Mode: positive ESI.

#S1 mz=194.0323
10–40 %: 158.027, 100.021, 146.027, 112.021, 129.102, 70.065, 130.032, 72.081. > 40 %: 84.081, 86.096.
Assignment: Ion formula C6H9KN3O2+; adduct and structure open. This ion alone may not settle the call. Some main peaks are unassigned, so the spectrum may be mixed. Observed at 0.3 min.

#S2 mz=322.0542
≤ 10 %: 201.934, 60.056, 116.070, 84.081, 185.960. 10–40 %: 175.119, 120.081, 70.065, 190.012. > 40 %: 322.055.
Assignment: Precursor loses C5H8O4 to 190.012. By mass alone: 120.081 C8H10N+, 116.070 C5H10NO2+, 84.081 C5H10N+, 70.065 C4H8N+. Formula: undetermined. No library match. Observed at 0.3 min.

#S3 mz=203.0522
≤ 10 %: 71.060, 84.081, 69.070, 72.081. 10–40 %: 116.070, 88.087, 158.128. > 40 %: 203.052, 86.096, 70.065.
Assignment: By mass alone: 71.060 C3H7N2+. Formula: undetermined. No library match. Observed at 0.3 min.

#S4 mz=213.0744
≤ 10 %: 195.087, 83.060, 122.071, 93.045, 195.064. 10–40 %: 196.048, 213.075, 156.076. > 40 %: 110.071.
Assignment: Tentatively Arginine, NC(N)=NCCCC(N)C(=O)O or a related isomer (C6H14N4O2, [M+K]+). Class: Carboxylic acids and derivatives. This scan alone may not settle the call. Estimated probability 0.54. Observed at 0.2 min.
Annotated peaks: 83.060 C4H7N2+; 93.045 C5H5N2+; 110.071 C5H8N3+; 122.071 C6H8N3+; 156.076 C6H10N3O2+; 195.064 C6H12KN4O+; 196.048 C6H11KN3O2+; 213.075 C6H14KN4O2+ precursor
Possible structures for C6H14N4O2 [M+K]+ (probability): Arginine, NC(N)=NCCCC(N)C(=O)O 0.30; none of these 0.70

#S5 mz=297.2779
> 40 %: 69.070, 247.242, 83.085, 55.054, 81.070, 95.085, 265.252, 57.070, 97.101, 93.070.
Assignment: Tentatively the lipid FA 18:1 methyl ester (C19H36O2, [M+H]+). Estimated probability 0.65. Observed at 0.0 min.
Annotated peaks: 55.054 C4H7+; 57.070 C4H9+; 69.070 C5H9+; 81.070 C6H9+; 83.085 C6H11+; 93.070 C7H9+; 95.085 C7H11+; 97.101 C7H13+; 247.242 C18H31+; 265.252 C18H33O+

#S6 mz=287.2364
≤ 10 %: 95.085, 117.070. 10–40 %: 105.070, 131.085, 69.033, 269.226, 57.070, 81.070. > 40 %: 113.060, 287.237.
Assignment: Ion formula C20H31O+; adduct and structure open. Observed at 0.1 min.

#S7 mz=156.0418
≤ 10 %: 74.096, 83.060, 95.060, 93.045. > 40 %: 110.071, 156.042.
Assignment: By mass alone: 93.045 C5H5N2+. Formula: undetermined. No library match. Observed at 0.3 min.

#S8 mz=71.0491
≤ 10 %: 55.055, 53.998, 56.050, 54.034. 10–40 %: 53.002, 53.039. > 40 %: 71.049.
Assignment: C4H7O+; most likely C4H6O as [M+H]+. No structure assigned. Observed at 0.1 min.

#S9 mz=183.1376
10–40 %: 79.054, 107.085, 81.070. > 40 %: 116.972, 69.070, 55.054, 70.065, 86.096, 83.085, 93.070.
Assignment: By mass alone: 107.085 C8H11+, 93.070 C7H9+, 83.085 C6H11+, 81.070 C6H9+, 79.054 C6H7+, 69.070 C5H9+, 55.054 C4H7+. Formula: undetermined. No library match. Observed at 0.2 min.

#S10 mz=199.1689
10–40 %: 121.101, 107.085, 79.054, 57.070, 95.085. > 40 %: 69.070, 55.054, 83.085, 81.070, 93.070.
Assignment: By mass alone: 95.085 C7H11+, 83.085 C6H11+, 81.070 C6H9+, 69.070 C5H9+, 57.070 C4H9+, 55.054 C4H7+. Formula: undetermined. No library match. Observed at 0.1 min.

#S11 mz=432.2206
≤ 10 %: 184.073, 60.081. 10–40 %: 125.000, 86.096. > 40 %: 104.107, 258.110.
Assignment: By mass alone: 104.107 C5H14NO+, 86.096 C5H12N+, 60.081 C3H10N+. Formula: undetermined. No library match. Observed at 0.3 min.

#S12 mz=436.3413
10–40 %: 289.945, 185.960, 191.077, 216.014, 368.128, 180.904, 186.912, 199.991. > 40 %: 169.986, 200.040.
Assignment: Ion formula probably C26H46NO4+. This scan alone may not settle the call. Some main peaks are unassigned, so the spectrum may be mixed. Observed at 0.2 min.

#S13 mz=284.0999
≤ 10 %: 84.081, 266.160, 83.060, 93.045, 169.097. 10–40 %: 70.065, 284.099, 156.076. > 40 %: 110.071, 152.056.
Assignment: C10H19KN3O4+; most likely C10H19N3O4 as [M+K]+. No structure assigned. Class: Carboxylic acids and derivatives. This ion alone may not settle the call. Estimated probability 0.90. Observed at 0.3 min.
Annotated peaks: 70.065 C4H8N+; 83.060 C4H7N2+; 84.081 C5H10N+; 93.045 C5H5N2+; 110.071 C5H8N3+; 156.076 C6H10N3O2+; 169.097 C8H13N2O2+; 284.099 C10H19KN3O4+ precursor

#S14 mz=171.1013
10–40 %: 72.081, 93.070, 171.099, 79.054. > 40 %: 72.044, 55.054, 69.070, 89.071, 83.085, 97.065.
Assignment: By mass alone: 97.065 C6H9O+, 93.070 C7H9+, 83.085 C6H11+, 79.054 C6H7+, 69.070 C5H9+, 55.054 C4H7+. Formula: undetermined. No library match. Observed at 0.2 min.

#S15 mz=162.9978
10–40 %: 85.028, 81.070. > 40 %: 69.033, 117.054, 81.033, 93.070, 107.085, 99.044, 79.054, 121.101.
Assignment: Likely inorganic or metal-containing ion. This scan alone may not settle the call. Estimated probability 0.78. Observed at 0.2 min.

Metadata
Source: Mus musculus
Instrument: Q Exactive
Health: Chagas disease (infected)
Method: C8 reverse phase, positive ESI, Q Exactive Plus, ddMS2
Material: stomach tissue
Time: 89 days
Stomach position: left
Data set: Mice GIMap Stomach Positive
